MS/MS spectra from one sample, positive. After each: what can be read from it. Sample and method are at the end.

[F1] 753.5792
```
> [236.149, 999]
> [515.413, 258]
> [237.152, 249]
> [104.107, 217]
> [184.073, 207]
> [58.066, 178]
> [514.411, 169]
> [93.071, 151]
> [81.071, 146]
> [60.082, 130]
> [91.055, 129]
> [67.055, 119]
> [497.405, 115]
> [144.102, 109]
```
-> By mass alone: 144.102 C7H14NO2+, 104.107 C5H14NO+, 93.071 C7H9+, 91.055 C7H7+, 81.071 C6H9+. Commonly read as 104.107 (choline), though other structures fit. It comes off at 20.9 min.

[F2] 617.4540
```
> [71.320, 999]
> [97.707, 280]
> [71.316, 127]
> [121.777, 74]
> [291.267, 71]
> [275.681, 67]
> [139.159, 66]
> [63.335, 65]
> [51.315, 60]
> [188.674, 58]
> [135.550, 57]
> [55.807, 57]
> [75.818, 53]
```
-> Tentative composition C34H66O7P+. This scan alone may not settle the call. Much of the strong signal is not assigned to this ion. It comes off at 20.8 min.

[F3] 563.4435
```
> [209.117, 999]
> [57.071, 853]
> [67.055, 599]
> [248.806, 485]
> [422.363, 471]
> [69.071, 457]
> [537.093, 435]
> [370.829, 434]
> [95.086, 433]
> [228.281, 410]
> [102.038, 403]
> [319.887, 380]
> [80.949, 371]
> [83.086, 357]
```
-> Tentative composition C36H60NaO3+. This scan alone may not settle the call. It comes off at 21.6 min.

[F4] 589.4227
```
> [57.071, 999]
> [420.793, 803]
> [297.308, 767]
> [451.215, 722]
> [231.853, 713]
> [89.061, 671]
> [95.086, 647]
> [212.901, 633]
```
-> Tentative composition C32H62O7P+. This scan alone may not settle the call. It comes off at 20.8 min.

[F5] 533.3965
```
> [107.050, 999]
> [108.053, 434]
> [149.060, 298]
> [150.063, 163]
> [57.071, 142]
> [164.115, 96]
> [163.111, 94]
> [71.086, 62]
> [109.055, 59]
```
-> By mass alone: 107.050 C7H7O+, 71.086 C5H11+. It comes off at 21.8 min.

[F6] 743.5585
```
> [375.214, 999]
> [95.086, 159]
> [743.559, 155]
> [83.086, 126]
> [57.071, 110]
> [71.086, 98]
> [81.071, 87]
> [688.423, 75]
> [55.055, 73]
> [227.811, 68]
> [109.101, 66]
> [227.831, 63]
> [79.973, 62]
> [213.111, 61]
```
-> By mass alone: 109.101 C8H13+, 95.086 C7H11+, 81.071 C6H9+, 71.086 C5H11+. It comes off at 21.9 min.

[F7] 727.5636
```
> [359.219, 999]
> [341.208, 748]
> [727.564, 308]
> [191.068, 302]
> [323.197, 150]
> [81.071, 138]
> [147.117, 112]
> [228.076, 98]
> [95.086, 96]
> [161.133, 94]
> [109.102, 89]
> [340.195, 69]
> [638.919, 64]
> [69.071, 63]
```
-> Tentative composition C47H76NaO4+. It comes off at 21.5 min.

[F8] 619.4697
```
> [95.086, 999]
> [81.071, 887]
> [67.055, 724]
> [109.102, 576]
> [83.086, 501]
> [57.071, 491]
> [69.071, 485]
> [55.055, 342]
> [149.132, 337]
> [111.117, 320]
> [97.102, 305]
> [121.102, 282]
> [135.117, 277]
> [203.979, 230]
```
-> A weak lead: PA O-31:1, C34H67O7P, [M+H]+. This scan alone may not settle the call. Estimated probability 0.69. It comes off at 21.0 min.

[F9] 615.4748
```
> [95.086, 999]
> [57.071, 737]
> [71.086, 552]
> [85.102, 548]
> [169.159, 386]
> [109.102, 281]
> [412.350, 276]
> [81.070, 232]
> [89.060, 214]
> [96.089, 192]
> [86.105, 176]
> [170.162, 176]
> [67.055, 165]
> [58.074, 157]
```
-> By mass alone: 169.159 C11H21O+, 109.102 C8H13+, 95.086 C7H11+, 89.060 C4H9O2+, 85.102 C6H13+, 81.070 C6H9+, 71.086 C5H11+. Commonly read as 89.060 (polyethylene glycol unit), though other structures fit. It comes off at 21.4 min.

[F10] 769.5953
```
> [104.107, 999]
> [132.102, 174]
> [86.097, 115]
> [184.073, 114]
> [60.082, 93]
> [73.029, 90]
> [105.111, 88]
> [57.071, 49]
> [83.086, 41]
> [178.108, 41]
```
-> By mass alone: 132.102 C6H14NO2+, 104.107 C5H14NO+, 86.097 C5H12N+. Commonly read as 104.107 (choline), though other structures fit. It comes off at 20.5 min.

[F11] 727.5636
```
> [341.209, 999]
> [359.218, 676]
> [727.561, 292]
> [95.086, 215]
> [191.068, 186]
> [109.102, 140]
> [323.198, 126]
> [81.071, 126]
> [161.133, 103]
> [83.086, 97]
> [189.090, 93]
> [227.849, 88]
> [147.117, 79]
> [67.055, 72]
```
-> Tentative composition C47H76NaO4+. It comes off at 22.0 min.

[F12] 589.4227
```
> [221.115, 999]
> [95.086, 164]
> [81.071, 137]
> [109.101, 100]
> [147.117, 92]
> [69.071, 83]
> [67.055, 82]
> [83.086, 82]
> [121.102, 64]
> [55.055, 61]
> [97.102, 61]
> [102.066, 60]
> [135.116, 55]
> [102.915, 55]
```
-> Tentative composition C32H62O7P+. This scan alone may not settle the call. Much of the strong signal is not assigned to this ion. It comes off at 21.4 min.

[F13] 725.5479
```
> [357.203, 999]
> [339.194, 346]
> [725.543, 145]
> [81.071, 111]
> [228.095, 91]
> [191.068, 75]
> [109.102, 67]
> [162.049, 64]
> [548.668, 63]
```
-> By mass alone: 109.102 C8H13+, 81.071 C6H9+. It comes off at 21.6 min.

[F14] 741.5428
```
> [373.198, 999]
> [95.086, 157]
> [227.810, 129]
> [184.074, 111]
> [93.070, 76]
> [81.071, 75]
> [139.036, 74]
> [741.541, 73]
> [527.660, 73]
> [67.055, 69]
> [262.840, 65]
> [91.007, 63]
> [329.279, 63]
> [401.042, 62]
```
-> By mass alone: 95.086 C7H11+, 93.070 C7H9+. It comes off at 21.2 min.

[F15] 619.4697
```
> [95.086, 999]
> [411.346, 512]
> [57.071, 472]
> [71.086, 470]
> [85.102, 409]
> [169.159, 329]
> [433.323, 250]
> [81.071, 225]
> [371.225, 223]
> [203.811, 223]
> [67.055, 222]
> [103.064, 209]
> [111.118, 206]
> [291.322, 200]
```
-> By mass alone: 95.086 C7H11+, 85.102 C6H13+, 81.071 C6H9+, 71.086 C5H11+, 67.055 C5H7+. It comes off at 21.4 min.

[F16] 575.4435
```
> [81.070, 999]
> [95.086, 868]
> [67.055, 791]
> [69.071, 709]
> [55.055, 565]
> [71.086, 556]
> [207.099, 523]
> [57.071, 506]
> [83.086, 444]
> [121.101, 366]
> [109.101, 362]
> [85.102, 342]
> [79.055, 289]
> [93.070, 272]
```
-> By mass alone: 121.101 C9H13+, 109.101 C8H13+, 95.086 C7H11+, 93.070 C7H9+, 85.102 C6H13+, 83.086 C6H11+, 81.070 C6H9+. It comes off at 20.9 min.

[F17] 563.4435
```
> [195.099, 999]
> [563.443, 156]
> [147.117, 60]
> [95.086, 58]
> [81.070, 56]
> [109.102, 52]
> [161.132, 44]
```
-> Tentative composition C36H60NaO3+. Estimated probability 0.61. It comes off at 21.1 min.
Ranked candidates for C36H60O3 [M+Na]+: CC(C)CCCC(C)C1CCC2C3CC=C4CC(OC(=O)CCCCCCCC=O)CCC4(C)C3CCC12C (0.34) | CC(=O)CCCCCCC(=O)OC1CCC2(C)C(=CCC3C2CCC2(C)C(C(C)CCCC(C)C)CCC32)C1 (0.07) | none of these (0.59)

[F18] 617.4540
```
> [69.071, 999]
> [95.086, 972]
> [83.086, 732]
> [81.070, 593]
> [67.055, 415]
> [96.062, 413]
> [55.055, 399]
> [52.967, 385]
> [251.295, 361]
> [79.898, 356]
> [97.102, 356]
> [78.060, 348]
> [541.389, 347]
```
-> A weak lead: PA 31:0, C34H67O8P, [M+H-H2O]+. This scan alone may not settle the call. Estimated probability 0.69. It comes off at 21.0 min.

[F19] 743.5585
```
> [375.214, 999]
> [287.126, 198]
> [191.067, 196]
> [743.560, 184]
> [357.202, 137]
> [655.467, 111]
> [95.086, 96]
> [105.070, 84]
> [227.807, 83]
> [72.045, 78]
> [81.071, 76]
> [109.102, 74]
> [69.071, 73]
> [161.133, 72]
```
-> Tentative composition C47H76NaO5+. It comes off at 21.2 min.

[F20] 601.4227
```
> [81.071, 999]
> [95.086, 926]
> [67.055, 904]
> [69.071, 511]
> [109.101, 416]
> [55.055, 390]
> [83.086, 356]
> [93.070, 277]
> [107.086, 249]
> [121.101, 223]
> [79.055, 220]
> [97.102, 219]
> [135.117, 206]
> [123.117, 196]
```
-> By mass alone: 121.101 C9H13+, 109.101 C8H13+, 107.086 C8H11+, 95.086 C7H11+, 93.070 C7H9+, 83.086 C6H11+, 81.071 C6H9+, 79.055 C6H7+. It comes off at 21.1 min.

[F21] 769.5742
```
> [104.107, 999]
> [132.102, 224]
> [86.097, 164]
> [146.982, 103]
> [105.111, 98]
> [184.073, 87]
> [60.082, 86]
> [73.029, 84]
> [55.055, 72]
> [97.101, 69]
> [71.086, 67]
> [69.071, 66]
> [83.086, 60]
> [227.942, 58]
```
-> By mass alone: 132.102 C6H14NO2+, 104.107 C5H14NO+, 97.101 C7H13+, 86.097 C5H12N+, 83.086 C6H11+, 73.029 C3H5O2+, 71.086 C5H11+. Commonly read as 104.107 (choline), though other structures fit. It comes off at 20.6 min.

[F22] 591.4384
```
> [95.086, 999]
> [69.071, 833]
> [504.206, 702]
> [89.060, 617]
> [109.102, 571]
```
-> A weak lead: PA O-29:1, C32H63O7P, [M+H]+. Estimated probability 0.56. It comes off at 20.8 min.

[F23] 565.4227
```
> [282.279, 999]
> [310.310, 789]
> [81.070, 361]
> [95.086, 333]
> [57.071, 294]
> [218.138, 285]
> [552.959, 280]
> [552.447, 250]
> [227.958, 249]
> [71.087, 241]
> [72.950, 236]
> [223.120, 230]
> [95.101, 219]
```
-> By mass alone: 95.086 C7H11+, 81.070 C6H9+. It comes off at 22.0 min.

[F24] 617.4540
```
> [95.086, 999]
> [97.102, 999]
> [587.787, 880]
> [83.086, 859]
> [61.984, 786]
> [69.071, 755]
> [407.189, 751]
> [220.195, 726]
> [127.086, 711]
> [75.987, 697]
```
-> A weak lead: PA 31:0, C34H67O8P, [M+H-H2O]+. Estimated probability 0.63. It comes off at 21.4 min.

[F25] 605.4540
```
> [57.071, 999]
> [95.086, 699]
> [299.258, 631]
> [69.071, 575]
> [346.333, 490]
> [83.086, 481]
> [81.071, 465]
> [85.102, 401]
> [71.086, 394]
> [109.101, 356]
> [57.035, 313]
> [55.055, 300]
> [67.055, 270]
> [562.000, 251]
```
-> By mass alone: 109.101 C8H13+, 95.086 C7H11+, 85.102 C6H13+, 83.086 C6H11+, 81.071 C6H9+, 71.086 C5H11+, 69.071 C5H9+. It comes off at 21.4 min.

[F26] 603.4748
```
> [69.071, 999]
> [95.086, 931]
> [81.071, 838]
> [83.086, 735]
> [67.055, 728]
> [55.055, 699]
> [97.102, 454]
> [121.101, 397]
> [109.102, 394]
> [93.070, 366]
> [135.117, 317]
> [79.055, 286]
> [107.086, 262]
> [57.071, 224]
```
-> By mass alone: 121.101 C9H13+, 109.102 C8H13+, 97.102 C7H13+, 95.086 C7H11+, 93.070 C7H9+, 83.086 C6H11+, 81.071 C6H9+, 79.055 C6H7+. It comes off at 22.0 min.

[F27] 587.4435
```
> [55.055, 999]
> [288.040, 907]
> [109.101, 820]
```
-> A weak lead: PA O-30:1, C33H65O7P, [M+H-H2O]+. This scan alone may not settle the call. Estimated probability 0.66. It comes off at 21.4 min.

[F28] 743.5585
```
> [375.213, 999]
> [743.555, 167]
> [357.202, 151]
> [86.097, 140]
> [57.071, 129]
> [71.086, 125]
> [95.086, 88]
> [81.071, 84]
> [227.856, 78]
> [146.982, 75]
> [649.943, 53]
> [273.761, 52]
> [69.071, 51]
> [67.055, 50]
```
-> By mass alone: 95.086 C7H11+, 86.097 C5H12N+, 81.071 C6H9+. It comes off at 20.7 min.

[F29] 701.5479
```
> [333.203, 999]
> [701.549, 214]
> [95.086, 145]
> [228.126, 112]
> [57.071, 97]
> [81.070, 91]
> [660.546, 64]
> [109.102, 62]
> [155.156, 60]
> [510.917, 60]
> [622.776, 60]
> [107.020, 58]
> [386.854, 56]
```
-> By mass alone: 109.102 C8H13+, 95.086 C7H11+, 81.070 C6H9+. It comes off at 21.5 min.

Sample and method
Organism or sample type: Homo sapiens
Mass spectrometer: Q Exactive Plus
This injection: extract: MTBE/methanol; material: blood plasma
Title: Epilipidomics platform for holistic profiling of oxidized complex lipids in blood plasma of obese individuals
